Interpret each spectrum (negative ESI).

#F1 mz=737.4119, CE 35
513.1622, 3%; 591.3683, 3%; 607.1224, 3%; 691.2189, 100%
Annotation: Best ion formula, uncertain: C39H61O13-. A better scan would help confirm this. Much of the strong signal is not assigned to this ion. It comes off at 5796 s.

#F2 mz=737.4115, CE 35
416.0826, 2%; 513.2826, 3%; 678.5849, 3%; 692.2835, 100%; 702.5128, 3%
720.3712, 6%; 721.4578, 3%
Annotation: Best ion formula, uncertain: C39H61O13-. A better scan would help confirm this. Much of the strong signal is not assigned to this ion. It comes off at 5799 s.

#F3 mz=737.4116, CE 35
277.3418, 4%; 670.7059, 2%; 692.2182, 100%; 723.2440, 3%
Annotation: Best ion formula, uncertain: C39H61O13-. A better scan would help confirm this. Much of the strong signal is not assigned to this ion. It comes off at 5801 s.

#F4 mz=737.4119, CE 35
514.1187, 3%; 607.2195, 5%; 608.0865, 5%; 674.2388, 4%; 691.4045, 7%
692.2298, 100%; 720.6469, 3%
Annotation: Best ion formula, uncertain: C39H61O13-. A better scan would help confirm this. Much of the strong signal is not assigned to this ion. It comes off at 5804 s.

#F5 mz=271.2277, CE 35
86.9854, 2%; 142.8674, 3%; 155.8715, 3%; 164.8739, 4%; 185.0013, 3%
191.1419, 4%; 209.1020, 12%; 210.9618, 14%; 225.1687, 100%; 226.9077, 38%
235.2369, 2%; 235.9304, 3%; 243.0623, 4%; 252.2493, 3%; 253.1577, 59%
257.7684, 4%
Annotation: Best ion formula, uncertain: C16H31O3-. A better scan would help confirm this. Much of the strong signal is not assigned to this ion. It comes off at 5806 s.

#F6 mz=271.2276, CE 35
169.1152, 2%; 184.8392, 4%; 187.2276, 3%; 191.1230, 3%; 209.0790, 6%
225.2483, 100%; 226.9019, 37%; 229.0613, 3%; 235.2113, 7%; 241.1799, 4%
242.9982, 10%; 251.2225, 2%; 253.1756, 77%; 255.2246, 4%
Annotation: Best ion formula, uncertain: C16H31O3-. A better scan would help confirm this. Much of the strong signal is not assigned to this ion. It comes off at 5809 s.

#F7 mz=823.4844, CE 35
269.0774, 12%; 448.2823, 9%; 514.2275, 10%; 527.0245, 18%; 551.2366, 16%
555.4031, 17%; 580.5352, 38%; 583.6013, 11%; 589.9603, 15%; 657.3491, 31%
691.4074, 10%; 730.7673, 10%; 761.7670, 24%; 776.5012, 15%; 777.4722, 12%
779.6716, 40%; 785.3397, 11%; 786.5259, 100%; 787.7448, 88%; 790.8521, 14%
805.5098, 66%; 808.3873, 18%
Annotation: Best ion formula, uncertain: C44H71O14-. Much of the strong signal is not assigned to this ion. It comes off at 5814 s.

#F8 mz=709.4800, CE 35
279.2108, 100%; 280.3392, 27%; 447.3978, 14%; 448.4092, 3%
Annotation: Candidate ion formulas, none certain: C42H65N2O7- (score 0.24, explains 61%). It comes off at 5837 s.

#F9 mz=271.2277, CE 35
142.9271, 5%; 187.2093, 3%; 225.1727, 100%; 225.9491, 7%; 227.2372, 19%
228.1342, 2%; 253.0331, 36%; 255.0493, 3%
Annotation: Best ion formula, uncertain: C16H31O3-. Much of the strong signal is not assigned to this ion. It comes off at 5842 s.

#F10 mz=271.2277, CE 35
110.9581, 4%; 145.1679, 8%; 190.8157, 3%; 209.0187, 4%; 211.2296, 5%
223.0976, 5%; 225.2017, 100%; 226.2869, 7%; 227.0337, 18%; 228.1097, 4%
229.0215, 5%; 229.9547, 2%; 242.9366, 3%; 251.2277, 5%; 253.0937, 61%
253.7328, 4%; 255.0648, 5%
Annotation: Best ion formula, uncertain: C16H31O3-. A better scan would help confirm this. Much of the strong signal is not assigned to this ion. It comes off at 5847 s.

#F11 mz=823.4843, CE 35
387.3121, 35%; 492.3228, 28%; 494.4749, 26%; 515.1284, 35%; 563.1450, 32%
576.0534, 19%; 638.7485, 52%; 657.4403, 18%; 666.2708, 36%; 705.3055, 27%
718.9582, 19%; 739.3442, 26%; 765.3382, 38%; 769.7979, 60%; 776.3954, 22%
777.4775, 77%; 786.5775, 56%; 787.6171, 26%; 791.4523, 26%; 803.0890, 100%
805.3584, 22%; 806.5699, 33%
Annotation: Best ion formula, uncertain: C44H71O14-. Much of the strong signal is not assigned to this ion. It comes off at 5850 s.

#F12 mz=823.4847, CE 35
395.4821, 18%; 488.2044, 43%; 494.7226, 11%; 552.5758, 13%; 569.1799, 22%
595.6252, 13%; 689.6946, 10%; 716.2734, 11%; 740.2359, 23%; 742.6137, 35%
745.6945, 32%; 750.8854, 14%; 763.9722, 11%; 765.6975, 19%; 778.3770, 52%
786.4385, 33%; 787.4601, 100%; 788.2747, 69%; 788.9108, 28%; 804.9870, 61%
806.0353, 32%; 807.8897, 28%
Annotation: Best ion formula, uncertain: C44H71O14-. Much of the strong signal is not assigned to this ion. It comes off at 5861 s.

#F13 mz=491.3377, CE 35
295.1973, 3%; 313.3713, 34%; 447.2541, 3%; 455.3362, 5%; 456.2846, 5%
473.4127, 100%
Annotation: Best ion formula, uncertain: C29H47O6-. Much of the strong signal is not assigned to this ion. It comes off at 5873 s.

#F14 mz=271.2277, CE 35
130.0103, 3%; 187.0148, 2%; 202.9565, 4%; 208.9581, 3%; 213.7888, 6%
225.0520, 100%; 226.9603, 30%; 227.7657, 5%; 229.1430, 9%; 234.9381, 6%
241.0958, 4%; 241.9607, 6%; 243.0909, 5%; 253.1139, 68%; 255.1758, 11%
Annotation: Best ion formula, uncertain: C16H31O3-. A better scan would help confirm this. Much of the strong signal is not assigned to this ion. It comes off at 5883 s.

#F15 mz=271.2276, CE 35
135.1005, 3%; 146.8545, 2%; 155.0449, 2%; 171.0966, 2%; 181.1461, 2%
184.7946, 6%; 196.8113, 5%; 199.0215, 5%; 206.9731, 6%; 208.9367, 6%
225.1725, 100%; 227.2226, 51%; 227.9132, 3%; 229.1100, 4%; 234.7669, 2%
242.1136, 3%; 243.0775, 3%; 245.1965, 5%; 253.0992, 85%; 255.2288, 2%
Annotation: Best ion formula, uncertain: C16H31O3-. Much of the strong signal is not assigned to this ion. It comes off at 5886 s.

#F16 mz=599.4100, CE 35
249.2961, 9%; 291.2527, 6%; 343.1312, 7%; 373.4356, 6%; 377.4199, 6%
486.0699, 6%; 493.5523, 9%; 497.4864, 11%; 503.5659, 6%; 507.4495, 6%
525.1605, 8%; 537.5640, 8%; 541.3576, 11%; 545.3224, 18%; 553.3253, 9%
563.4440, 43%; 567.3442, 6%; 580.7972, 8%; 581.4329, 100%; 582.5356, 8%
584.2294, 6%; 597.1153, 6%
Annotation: Best ion formula, uncertain: C40H55O4-. Much of the strong signal is not assigned to this ion. It comes off at 5897 s.

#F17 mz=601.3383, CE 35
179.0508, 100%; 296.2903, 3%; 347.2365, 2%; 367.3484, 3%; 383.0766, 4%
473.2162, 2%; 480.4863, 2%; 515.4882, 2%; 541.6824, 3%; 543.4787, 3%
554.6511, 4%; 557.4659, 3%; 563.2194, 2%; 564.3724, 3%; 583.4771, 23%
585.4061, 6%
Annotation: Candidate ion formulas, none certain: C34H49O9- (score 0.24, explains 29%). It comes off at 5921 s.

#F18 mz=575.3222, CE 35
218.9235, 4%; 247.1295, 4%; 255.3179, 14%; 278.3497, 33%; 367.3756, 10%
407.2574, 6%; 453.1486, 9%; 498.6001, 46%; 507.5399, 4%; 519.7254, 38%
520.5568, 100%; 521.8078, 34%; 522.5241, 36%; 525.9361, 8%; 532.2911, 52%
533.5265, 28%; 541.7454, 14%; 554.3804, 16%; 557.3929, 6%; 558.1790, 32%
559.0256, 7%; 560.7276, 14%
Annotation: Best ion formula, uncertain: C32H47O9-. Much of the strong signal is not assigned to this ion. It comes off at 5956 s.

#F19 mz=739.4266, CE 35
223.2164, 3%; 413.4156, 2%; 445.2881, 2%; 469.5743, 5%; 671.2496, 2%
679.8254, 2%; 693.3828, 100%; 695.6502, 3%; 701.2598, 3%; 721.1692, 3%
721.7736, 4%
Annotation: Candidate ion formulas, none certain: C39H63O13- (score 0.32, explains 35%). It comes off at 5970 s.

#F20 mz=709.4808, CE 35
279.1964, 100% C17H27O3-; 280.2584, 26%; 447.2507, 20% C22H40O7P-; 448.4346, 3%
Annotation: Likely CCCCCC=CCC=CCCCCCCCC(=O)OCC(COP(=O)(O)OC)OC(=O)CCCCCCCC=CCC=CCCCCC or a close isomer (C40H71O8P, [M-H]-). A better scan would help confirm this. Confidence 0.70. It comes off at 5989 s.
Chance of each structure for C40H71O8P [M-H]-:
- CCCCC=CCC=CCCCCCCCC(=O)OCC(COP(=O)(O)OCC)OC(=O)CCCCCCCC=CCC=CCCCCC, p=6%
- CCCCCC=CCC=CCCCCCCCC(=O)OCC(COP(=O)(O)OC)OC(=O)CCCCCCCC=CCC=CCCCCC, p=4%
- something else, p=90%

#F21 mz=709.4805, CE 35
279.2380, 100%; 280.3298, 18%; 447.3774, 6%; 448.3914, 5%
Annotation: Best ion formula, uncertain: C40H70O8P-. Much of the strong signal is not assigned to this ion. It comes off at 5992 s.

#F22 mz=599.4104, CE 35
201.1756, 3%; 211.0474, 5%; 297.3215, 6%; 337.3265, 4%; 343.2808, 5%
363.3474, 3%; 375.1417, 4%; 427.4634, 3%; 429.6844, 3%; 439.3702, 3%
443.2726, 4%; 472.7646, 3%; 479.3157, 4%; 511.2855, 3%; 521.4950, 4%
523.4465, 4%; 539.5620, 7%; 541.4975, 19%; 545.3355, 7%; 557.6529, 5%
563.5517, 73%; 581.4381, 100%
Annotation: Best ion formula, uncertain: C40H55O4-. A better scan would help confirm this. Much of the strong signal is not assigned to this ion. It comes off at 5994 s.

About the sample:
Listed for the study as a whole: Petroselinum crispum, blank sample
Mass spectrometer: LTQ-FT (Thermo Fisher Scientific)
This injection: cultivar: Paramount; treatment: cultivation shelf grown; organism: Petroselinum crispum; tissue: shoot
Study: LC-MS analysis of parsley
